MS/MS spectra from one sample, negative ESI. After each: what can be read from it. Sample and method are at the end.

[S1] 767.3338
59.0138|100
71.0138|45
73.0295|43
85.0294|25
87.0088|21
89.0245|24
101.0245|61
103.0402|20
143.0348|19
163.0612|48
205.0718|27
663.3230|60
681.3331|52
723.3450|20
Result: Mass differences fit CO2 to 723.3450, C3H2O3 to 681.3331. Small ions: 163.0612 C6H11O5-, 103.0402 C4H7O3-, 101.0245 C4H5O3-, 89.0245 C3H5O3-, 87.0088 C3H3O3-, 85.0294 C4H5O2-, 73.0295 C3H5O2-, 71.0138 C3H3O2-, 59.0138 C2H3O2-. Energy setting: 27.5.

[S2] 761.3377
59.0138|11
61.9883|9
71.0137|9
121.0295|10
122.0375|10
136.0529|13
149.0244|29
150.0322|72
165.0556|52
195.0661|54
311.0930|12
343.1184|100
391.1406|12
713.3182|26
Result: Small ions: 149.0244 C8H5O3-, 71.0137 C3H3O2-, 59.0138 C2H3O2-. Energy setting: 27.5.

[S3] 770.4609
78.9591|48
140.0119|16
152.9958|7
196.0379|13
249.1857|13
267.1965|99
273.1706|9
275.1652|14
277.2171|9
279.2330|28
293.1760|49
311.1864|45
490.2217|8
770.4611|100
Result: Tentative composition C40H69NO11P-. Energy setting: 27.5.
Peaks:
78.9591 O3P-
140.0119 C2H7NO4P-
152.9958 C3H6O5P-
196.0379 C5H11NO5P-
249.1857 C16H25O2-
267.1965 C16H27O3-
273.1706 C14H25O5-
275.1652 C17H23O3-
277.2171 C18H29O2-
279.2330 C18H31O2-
293.1760 C17H25O4-
311.1864 C17H27O5-
490.2217 C22H37NO9P-
770.4611 C40H69NO11P- precursor

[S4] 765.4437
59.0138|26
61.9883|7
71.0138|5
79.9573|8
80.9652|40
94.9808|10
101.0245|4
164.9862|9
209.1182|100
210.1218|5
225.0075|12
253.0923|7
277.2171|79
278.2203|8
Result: Small ions: 71.0138 C3H3O2-, 59.0138 C2H3O2-. Energy setting: 27.5.

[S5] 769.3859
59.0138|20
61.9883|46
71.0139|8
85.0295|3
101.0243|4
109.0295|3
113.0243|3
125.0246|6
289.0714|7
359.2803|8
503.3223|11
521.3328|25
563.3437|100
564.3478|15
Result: Small ions: 125.0246 C6H5O3-, 71.0139 C3H3O2-, 59.0138 C2H3O2-. Energy setting: 27.5.

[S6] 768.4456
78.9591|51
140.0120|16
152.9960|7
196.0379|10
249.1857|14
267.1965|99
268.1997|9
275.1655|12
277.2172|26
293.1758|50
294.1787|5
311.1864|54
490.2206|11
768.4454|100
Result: Tentative composition C40H67NO11P-. Energy setting: 27.5.
Peaks:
78.9591 O3P-
140.0120 C2H7NO4P-
152.9960 C3H6O5P-
196.0379 C5H11NO5P-
249.1857 C16H25O2-
267.1965 C16H27O3-
275.1655 C17H23O3-
277.2172 C18H29O2-
293.1758 C17H25O4-
311.1864 C17H27O5-
490.2206 C22H37NO9P-
768.4454 C40H67NO11P- precursor

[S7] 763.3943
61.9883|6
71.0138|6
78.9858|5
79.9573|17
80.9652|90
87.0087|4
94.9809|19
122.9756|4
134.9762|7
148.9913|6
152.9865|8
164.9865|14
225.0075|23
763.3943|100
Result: Tentatively the lipid SQDG 28:3;O2 (C37H64O14S, [M-H]-). Energy setting: 27.5.
Peaks:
71.0138 C3H3O2-
78.9858 CH3O2S-
80.9652 HO3S-
87.0087 C3H3O3-
94.9809 CH3O3S-
122.9756 C2H3O4S-
134.9762 C3H3O4S-
148.9913 C4H5O4S-
152.9865 C3H5O5S-
164.9865 C4H5O5S-
225.0075 C6H9O7S-
763.3943 C37H63O14S- precursor

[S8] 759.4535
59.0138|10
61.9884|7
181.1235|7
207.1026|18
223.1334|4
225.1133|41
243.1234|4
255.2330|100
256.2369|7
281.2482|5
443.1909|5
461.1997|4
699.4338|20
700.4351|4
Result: Likely formula C37H64O12 ([M+CH3COO]-, ion C39H67O14-). Energy setting: 27.5.
Peaks:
59.0138 C2H3O2-
181.1235 C11H17O2-
207.1026 C12H15O3-
225.1133 C12H17O4-
255.2330 C16H31O2-
281.2482 C18H33O2-
699.4338 C37H63O12-

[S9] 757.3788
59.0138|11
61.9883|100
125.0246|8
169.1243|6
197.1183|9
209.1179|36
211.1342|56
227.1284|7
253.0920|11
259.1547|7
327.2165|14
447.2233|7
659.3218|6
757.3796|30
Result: Tentative composition C35H62ClO15-. Energy setting: 27.5.

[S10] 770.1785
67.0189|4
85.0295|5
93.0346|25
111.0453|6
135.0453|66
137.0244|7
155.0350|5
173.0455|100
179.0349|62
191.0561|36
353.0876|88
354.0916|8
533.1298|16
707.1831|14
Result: Small ions: 137.0244 C7H5O3-, 111.0453 C6H7O2-, 93.0346 C6H5O-. Energy setting: 27.5.

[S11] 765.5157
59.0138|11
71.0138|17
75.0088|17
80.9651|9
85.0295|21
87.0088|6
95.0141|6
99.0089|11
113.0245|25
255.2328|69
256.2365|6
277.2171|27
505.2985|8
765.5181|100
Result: Small ions: 113.0245 C5H5O3-, 99.0089 C4H3O3-, 95.0141 C5H3O2-, 87.0088 C3H3O3-, 85.0295 C4H5O2-, 75.0088 C2H3O3-, 71.0138 C3H3O2-, 59.0138 C2H3O2-. Energy setting: 27.5.

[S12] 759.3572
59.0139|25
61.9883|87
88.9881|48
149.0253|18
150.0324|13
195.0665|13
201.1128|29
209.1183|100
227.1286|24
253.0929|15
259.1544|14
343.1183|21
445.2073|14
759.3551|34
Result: Small ions: 59.0139 C2H3O2-. Energy setting: 27.5.

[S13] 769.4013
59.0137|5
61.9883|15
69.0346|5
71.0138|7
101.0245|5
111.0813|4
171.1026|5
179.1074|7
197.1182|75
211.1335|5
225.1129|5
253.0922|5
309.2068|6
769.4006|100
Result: Small ions: 171.1026 C9H15O3-, 111.0813 C7H11O-, 101.0245 C4H5O3-, 71.0138 C3H3O2-, 69.0346 C4H5O-, 59.0137 C2H3O2-. Energy setting: 27.5.

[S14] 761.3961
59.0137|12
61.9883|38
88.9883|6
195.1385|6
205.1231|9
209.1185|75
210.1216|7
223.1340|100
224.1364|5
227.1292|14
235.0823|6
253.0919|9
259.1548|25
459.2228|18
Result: Small ions: 59.0137 C2H3O2-. Energy setting: 27.5.

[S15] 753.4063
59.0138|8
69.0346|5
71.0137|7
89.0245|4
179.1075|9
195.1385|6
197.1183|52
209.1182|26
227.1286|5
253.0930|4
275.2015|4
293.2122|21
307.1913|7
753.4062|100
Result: Tentative composition C39H61O14-. Energy setting: 27.5.
Peaks:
59.0138 C2H3O2-
69.0346 C4H5O-
71.0137 C3H3O2-
89.0245 C3H5O3-
179.1075 C11H15O2-
195.1385 C12H19O2-
197.1183 C11H17O3-
209.1182 C12H17O3-
227.1286 C12H19O4-
253.0930 C9H17O8-
275.2015 C18H27O2-
293.2122 C18H29O3-
307.1913 C18H27O4-
753.4062 C39H61O14- precursor

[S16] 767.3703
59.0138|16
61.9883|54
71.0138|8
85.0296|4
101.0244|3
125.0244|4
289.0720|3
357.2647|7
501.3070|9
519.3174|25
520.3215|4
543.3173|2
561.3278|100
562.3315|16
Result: Small ions: 71.0138 C3H3O2-, 59.0138 C2H3O2-. Energy setting: 27.5.

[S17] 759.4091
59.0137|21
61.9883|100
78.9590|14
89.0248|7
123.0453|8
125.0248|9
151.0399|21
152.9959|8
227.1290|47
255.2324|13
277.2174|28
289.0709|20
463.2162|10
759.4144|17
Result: Small ions: 151.0399 C8H7O3-, 125.0248 C6H5O3-, 123.0453 C7H7O2-, 89.0248 C3H5O3-, 59.0137 C2H3O2-. Energy setting: 27.5.

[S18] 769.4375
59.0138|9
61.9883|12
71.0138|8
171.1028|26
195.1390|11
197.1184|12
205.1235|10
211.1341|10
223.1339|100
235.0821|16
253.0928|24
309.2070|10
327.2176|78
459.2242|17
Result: Tentative composition C40H65O14-. Energy setting: 27.5.
Peaks:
59.0138 C2H3O2-
71.0138 C3H3O2-
171.1028 C9H15O3-
195.1390 C12H19O2-
197.1184 C11H17O3-
205.1235 C13H17O2-
211.1341 C12H19O3-
223.1339 C13H19O3-
235.0821 C9H15O7-
253.0928 C9H17O8-
309.2070 C18H29O4-
327.2176 C18H31O5-
459.2242 C22H35O10-

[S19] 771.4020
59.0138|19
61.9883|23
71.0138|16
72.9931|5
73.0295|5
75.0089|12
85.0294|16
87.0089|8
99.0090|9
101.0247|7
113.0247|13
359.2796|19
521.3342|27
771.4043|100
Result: Small ions: 113.0247 C5H5O3-, 101.0247 C4H5O3-, 99.0090 C4H3O3-, 87.0089 C3H3O3-, 85.0294 C4H5O2-, 75.0089 C2H3O3-, 73.0295 C3H5O2-, 72.9931 C2HO3-, 71.0138 C3H3O2-, 59.0138 C2H3O2-. Energy setting: 27.5.

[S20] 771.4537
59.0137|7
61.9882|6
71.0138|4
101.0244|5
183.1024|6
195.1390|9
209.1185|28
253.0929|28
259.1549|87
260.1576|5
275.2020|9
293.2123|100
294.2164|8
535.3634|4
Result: Tentative composition C40H67O14-. Energy setting: 27.5.
Peaks:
59.0137 C2H3O2-
71.0138 C3H3O2-
101.0244 C4H5O3-
183.1024 C10H15O3-
195.1390 C12H19O2-
209.1185 C12H17O3-
253.0929 C9H17O8-
259.1549 C13H23O5-
275.2020 C18H27O2-
293.2123 C18H29O3-
535.3634 C31H51O7-

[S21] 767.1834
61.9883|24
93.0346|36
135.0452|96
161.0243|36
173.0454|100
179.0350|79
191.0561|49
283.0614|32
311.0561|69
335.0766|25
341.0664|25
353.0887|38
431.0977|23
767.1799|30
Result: Tentative composition C37H35O18-. Energy setting: 27.5.
Peaks:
93.0346 C6H5O-
135.0452 C8H7O2-
161.0243 C9H5O3-
173.0454 C7H9O5-
179.0350 C9H7O4-
191.0561 C7H11O6-
283.0614 C16H11O5-
311.0561 C17H11O6-
341.0664 C18H13O7-
353.0887 C16H17O9-
767.1799 C37H35O18- precursor

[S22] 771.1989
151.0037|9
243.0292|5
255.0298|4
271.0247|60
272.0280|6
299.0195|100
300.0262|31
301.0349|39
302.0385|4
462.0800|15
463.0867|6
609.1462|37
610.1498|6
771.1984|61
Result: [M-H]- of C33H40O21; a weak lead is Quercetin 3-galactoside-7-neohesperidoside, CC1OC(OC2C(Oc3cc(O)c4c(=O)c(OC5OC(CO)C(O)C(O)C5O)c(-c5ccc(O)c(O)c5)oc4c3)OC(CO)C(O)C2O)C(O)C(O)C1O or something close to it. Class: Flavonoids. Energy setting: 27.5.
Peaks:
301.0349 C15H9O7-
462.0800 C21H18O12-•
609.1462 C27H29O16-
771.1984 C33H39O21- precursor
Candidates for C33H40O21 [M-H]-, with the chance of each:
CC1OC(Oc2c(-c3ccc(O)c(O)c3)oc3cc(OC4OC(CO)C(O)C(O)C4O)cc(O)c3c2=O)C(OC2OC(CO)C(O)C(O)C2O)C(O)C1O: 0.20
CC1OC(OC2C(Oc3c(-c4ccc(O)c(O)c4)oc4cc(OC5OC(CO)C(O)C(O)C5O)cc(O)c4c3=O)OC(CO)C(O)C2O)C(O)C(O)C1O: 0.15
Quercetin 3-galactoside-7-neohesperidoside, CC1OC(OC2C(Oc3cc(O)c4c(=O)c(OC5OC(CO)C(O)C(O)C5O)c(-c5ccc(O)c(O)c5)oc4c3)OC(CO)C(O)C2O)C(O)C(O)C1O: 0.13
quercetin 3-rutinoside-7-galactoside, CC1OC(OCC2OC(Oc3c(-c4ccc(O)c(O)c4)oc4cc(OC5OC(CO)C(O)C(O)C5O)cc(O)c4c3=O)C(O)C(O)C2O)C(O)C(O)C1O: 0.12
other: 0.40

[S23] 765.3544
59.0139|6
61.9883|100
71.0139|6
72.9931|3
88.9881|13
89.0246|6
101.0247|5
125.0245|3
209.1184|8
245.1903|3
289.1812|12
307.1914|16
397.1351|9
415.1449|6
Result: Small ions: 101.0247 C4H5O3-, 89.0246 C3H5O3-, 71.0139 C3H3O2-, 59.0139 C2H3O2-. Energy setting: 27.5.

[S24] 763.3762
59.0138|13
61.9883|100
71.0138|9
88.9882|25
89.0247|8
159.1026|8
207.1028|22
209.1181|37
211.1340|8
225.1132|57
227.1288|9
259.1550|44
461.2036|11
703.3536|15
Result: Small ions: 159.1026 C8H15O3-, 89.0247 C3H5O3-, 71.0138 C3H3O2-, 59.0138 C2H3O2-. Energy setting: 27.5.

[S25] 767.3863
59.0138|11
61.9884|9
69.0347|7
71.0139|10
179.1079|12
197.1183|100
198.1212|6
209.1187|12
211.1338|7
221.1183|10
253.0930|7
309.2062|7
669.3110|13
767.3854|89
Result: Small ions: 71.0139 C3H3O2-, 69.0347 C4H5O-, 59.0138 C2H3O2-. Energy setting: 27.5.

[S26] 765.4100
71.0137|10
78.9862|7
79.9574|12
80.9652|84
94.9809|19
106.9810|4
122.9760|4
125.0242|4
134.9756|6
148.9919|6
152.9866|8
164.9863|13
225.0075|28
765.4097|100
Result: Tentative composition C37H65O14S-. Energy setting: 27.5.
Peaks:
71.0137 C3H3O2-
78.9862 CH3O2S-
80.9652 HO3S-
94.9809 CH3O3S-
106.9810 C2H3O3S-
122.9760 C2H3O4S-
125.0242 C6H5O3-
134.9756 C3H3O4S-
148.9919 C4H5O4S-
152.9866 C3H5O5S-
164.9863 C4H5O5S-
225.0075 C6H9O7S-
765.4097 C37H65O14S- precursor

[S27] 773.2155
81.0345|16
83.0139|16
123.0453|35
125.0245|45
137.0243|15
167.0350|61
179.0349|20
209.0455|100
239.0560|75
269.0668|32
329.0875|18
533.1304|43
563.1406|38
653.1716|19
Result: Tentative composition C33H41O21-. Energy setting: 27.5.
Peaks:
81.0345 C5H5O-
83.0139 C4H3O2-
123.0453 C7H7O2-
125.0245 C6H5O3-
137.0243 C7H5O3-
167.0350 C8H7O4-
179.0349 C9H7O4-
209.0455 C10H9O5-
239.0560 C11H11O6-
269.0668 C12H13O7-
329.0875 C14H17O9-
533.1304 C25H25O13-
563.1406 C26H27O14-
653.1716 C29H33O17-

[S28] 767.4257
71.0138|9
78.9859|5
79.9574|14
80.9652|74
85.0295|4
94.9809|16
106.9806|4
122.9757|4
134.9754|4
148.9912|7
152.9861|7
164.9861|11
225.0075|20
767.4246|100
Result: Tentatively the lipid SQDG 28:1;O2 (C37H68O14S, [M-H]-). Energy setting: 27.5.
Peaks:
71.0138 C3H3O2-
78.9859 CH3O2S-
80.9652 HO3S-
85.0295 C4H5O2-
94.9809 CH3O3S-
106.9806 C2H3O3S-
122.9757 C2H3O4S-
134.9754 C3H3O4S-
148.9912 C4H5O4S-
152.9861 C3H5O5S-
164.9861 C4H5O5S-
225.0075 C6H9O7S-
767.4246 C37H67O14S- precursor

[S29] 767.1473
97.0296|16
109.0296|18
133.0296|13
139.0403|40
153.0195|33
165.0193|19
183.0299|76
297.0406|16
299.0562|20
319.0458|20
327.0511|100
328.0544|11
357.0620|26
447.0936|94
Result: Small ions: 165.0193 C8H5O4-, 139.0403 C7H7O3-, 109.0296 C6H5O2-, 97.0296 C5H5O2-. Energy setting: 27.5.

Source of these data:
Species named by the depositors: Tamarindus indica
Mass spectrometer: Q Exactive
Title: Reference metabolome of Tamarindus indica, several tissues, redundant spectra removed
